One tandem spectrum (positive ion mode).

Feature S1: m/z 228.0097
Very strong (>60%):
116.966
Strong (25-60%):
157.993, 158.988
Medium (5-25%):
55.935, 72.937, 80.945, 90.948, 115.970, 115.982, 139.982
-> Reads as inorganic or metal-containing ion. This scan alone may not settle the call. (p = 0.78). CE 60.

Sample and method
Study organism: Homo sapiens
Data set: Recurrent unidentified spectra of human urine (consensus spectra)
